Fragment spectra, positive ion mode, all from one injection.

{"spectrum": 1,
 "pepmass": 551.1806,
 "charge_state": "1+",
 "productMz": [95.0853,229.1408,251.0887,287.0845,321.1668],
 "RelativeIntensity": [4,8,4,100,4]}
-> Ranked ion formulas (unconfirmed): C27H32N2NaO7S+ (66% of fragment height). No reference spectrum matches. Observed at 7.7 min.

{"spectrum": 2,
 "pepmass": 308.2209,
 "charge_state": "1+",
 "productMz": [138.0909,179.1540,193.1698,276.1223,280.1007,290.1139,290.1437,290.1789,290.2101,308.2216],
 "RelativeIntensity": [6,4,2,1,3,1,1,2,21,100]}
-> C18H30NO3+; most likely C18H29NO3 as [M+H]+. No structure assigned. (p = 0.85). Observed at 5.6 min.
Ranked candidates for C18H29NO3 [M+H]+: O=C(O)CC1(CN2CC3(CCCCC3)CC2=O)CCCCC1: 38% | other: 62%
Peak formulas, by exact mass: m/z 138.0909 C8H12NO+ | m/z 290.2101 C18H28NO2+ (loss of H2O) | m/z 308.2216 C18H30NO3+ precursor

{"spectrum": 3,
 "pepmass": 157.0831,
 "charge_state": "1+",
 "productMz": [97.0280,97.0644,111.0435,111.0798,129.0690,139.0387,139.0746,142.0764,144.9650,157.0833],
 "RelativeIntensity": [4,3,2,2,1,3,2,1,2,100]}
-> Low-mass fragments fit 111.0435 C6H7O2+, 97.0280 C5H5O2+. No confident formula. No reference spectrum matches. Observed at 1.5 min.

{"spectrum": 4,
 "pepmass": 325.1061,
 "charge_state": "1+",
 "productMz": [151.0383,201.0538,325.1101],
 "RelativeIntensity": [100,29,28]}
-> C19H17O5+; most likely C19H16O5 as [M+H]+. No structure assigned. (p = 0.75). Observed at 6.8 min.
Peak formulas, by exact mass: m/z 151.0383 C8H7O3+ | m/z 201.0538 C12H9O3+

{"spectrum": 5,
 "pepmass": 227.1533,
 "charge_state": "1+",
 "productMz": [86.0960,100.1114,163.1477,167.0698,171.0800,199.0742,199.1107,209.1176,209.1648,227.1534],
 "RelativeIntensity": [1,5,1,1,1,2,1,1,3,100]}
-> Low-mass fragments fit 163.1477 C12H19+, 86.0960 C5H12N+. No confident formula. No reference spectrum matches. Observed at 5.2 min.

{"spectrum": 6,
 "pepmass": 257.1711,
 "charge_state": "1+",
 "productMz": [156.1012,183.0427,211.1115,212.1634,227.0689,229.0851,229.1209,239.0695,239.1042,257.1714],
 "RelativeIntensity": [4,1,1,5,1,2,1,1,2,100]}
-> No confident formula. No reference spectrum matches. Observed at 6.0 min.

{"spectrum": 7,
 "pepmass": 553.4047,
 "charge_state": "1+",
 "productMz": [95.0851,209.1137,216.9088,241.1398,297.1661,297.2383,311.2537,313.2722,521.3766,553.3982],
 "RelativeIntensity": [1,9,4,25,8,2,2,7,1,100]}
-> Low-mass fragments fit 95.0851 C7H11+. Ranked ion formulas (unconfirmed): C30H58NaO7+ (69% of fragment height). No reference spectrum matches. Observed at 11.5 min.

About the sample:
Source given for the study: environmental samples
MS platform: LTQ Orbitrap Elite
Material: sea spray aerosol on filter
Title: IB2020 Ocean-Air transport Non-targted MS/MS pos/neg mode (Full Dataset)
